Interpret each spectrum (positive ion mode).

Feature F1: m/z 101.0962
'83.086' '100' C6H11+ loss of H2O; '55.055' '85' C4H7+ loss of C2H6O; '59.049' '59' C3H7O+ loss of C3H6; '57.070' '23' C4H9+ loss of C2H4O; '59.931' '20'; '89.002' '20'; '56.965' '19'; '101.096' '19' C6H13O+ (precursor); '59.000' '11'; '57.954' '10'
Result: C6H13O+; most likely C6H12O as [M+H]+. No structure assigned. Estimated probability 0.90. The spectrum may be mixed. RT = 1075 s Collision energy 30.
Possible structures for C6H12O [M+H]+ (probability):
0.34 Methyl isobutyl ketone, CC(=O)CC(C)C
0.03 3-Hexen-1-ol, CCC=CCCO
0.03 Ethyl isopropyl ketone, CCC(=O)C(C)C
0.60 not listed

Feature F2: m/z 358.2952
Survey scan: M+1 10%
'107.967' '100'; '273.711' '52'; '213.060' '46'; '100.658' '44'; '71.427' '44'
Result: Tentative composition C20H40NO4+. Much of the strong signal is not assigned to this ion. RT = 1076 s Collision energy 30.

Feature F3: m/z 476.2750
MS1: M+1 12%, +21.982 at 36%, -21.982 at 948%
'433.234' '100' C19H39NaO7P+ loss of C2H5N; '476.278' '74' C21H44NNaO7P+ (precursor); '107.967' '43'; '415.226' '28'; '313.274' '28' C19H37O3+
Result: Likely the lipid LPE 16:0 (C21H44NO7P, [M+Na]+). Estimated probability 0.85. RT = 1077 s Collision energy 30.

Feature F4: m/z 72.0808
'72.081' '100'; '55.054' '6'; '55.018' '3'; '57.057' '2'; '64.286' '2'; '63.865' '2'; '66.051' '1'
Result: The ion is C4H10N+. Possibly formed in the source. RT = 1079 s Collision energy 30.

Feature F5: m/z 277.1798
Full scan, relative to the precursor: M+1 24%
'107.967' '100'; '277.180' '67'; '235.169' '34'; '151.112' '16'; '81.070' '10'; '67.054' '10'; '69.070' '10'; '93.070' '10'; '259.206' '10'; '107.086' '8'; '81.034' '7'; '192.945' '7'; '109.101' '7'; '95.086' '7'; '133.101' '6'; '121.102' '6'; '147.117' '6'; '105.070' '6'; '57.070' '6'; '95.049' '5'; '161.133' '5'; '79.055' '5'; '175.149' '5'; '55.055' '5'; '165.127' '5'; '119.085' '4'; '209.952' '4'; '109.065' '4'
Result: Tentative composition C17H25O3+. The call may need more than this one scan. RT = 1079 s Collision energy 30.

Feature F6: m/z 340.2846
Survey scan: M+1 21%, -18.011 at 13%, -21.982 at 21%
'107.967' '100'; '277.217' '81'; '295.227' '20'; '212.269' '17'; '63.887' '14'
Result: Tentative composition C20H38NO3+. RT = 1079 s Collision energy 30.

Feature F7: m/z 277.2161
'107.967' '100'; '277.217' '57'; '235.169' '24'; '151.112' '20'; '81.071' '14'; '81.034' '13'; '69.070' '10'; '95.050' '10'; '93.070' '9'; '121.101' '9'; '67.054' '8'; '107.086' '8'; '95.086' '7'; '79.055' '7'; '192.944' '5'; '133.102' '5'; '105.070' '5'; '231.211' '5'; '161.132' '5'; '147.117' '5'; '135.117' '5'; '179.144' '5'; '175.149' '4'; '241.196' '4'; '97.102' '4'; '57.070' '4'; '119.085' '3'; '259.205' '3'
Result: The ion is C18H29O2+. The spectrum may be mixed. RT = 1079 s Collision energy 30.

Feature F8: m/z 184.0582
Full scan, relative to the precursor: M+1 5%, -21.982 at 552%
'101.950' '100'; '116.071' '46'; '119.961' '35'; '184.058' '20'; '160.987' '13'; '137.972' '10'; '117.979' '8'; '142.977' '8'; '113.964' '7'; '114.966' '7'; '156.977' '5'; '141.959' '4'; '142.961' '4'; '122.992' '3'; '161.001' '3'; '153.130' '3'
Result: Reads as inorganic or metal-containing ion. Estimated probability 0.80. RT = 1080 s Collision energy 30.

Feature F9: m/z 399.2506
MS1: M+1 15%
'71.086' '100' C5H11+; '129.054' '96' C6H9O3+; '57.070' '88' C4H9+ (piece *CCCC); '111.044' '72' C6H7O2+; '101.060' '59' C5H9O2+; '199.073' '57' C6H16O5P+; '255.195' '50' C15H27O3+; '299.162' '48' C12H28O6P+ (piece *OP(=O)(OCCOCCCC)OCCOCCCC); '85.102' '47' C6H13+; '147.065' '34' C6H11O4+; '296.295' '27'; '55.054' '22' C4H7+; '101.096' '21' C6H13O+ (piece *CCOCCCC); '209.982' '20'; '107.966' '16'; '84.915' '15'; '399.253' '15' C18H40O7P+ (precursor); '135.873' '12'
Result: Best structure, with high confidence: Tri(butoxyethyl)phosphate, CCCCOCCOP(=O)(OCCOCCCC)OCCOCCCC (C18H39O7P, [M+H]+). Likely class: Organic phosphoric acids and derivatives. This scan alone may not settle the call. Estimated probability 0.91. RT = 1080 s Collision energy 30.
Possible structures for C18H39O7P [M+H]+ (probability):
0.91 Tri(butoxyethyl)phosphate, CCCCOCCOP(=O)(OCCOCCCC)OCCOCCCC
0.09 not listed

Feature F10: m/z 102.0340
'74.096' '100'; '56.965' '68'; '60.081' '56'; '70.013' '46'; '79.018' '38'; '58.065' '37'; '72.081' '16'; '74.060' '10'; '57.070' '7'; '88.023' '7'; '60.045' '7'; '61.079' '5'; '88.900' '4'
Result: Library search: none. Formula: undetermined. The spectrum may be mixed. RT = 1081 s Collision energy 30.

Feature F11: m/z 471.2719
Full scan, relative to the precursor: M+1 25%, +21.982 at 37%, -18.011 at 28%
'299.258' '100' C18H35O3+; '107.967' '10'; '57.070' '8' C4H9+; '274.220' '6'; '71.085' '6' C5H11+; '162.017' '6'; '109.101' '6' C8H13+; '442.015' '6'; '51.989' '5'; '111.140' '5'; '109.908' '4'
Result: Likely the lipid LPG 15:0 (C21H43O9P, [M+H]+). Estimated probability 0.77. RT = 1083 s Collision energy 30.

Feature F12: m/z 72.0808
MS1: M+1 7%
'72.081' '100' C4H10N+ (precursor); '55.054' '5' C4H7+ loss of NH3; '55.018' '4'
Result: The ion is C4H10N+. This scan alone may not settle the call. Estimated probability 0.98. RT = 1085 s Collision energy 30.

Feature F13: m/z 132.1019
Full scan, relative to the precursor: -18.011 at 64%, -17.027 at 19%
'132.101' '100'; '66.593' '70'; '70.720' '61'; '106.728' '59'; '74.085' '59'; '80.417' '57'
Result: The ion is C6H14NO2+. This scan alone may not settle the call. Much of the strong signal is not assigned to this ion. RT = 1085 s Collision energy 30.

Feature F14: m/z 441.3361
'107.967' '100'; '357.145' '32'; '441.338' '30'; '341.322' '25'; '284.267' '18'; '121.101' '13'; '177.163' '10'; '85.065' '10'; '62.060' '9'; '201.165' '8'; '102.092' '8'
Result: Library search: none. Formula: undetermined. Low-mass fragments fit 121.101 C9H13+, 62.060 C2H8NO+. The spectrum may be mixed. RT = 1086 s Collision energy 30.

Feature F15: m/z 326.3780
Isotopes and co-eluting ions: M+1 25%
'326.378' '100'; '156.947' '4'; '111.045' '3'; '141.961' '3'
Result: Tentative composition C22H48N+. RT = 1088 s Collision energy 30.

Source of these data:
Mass spectrometer: Thermo Q Exactive Orbitrap
Sample: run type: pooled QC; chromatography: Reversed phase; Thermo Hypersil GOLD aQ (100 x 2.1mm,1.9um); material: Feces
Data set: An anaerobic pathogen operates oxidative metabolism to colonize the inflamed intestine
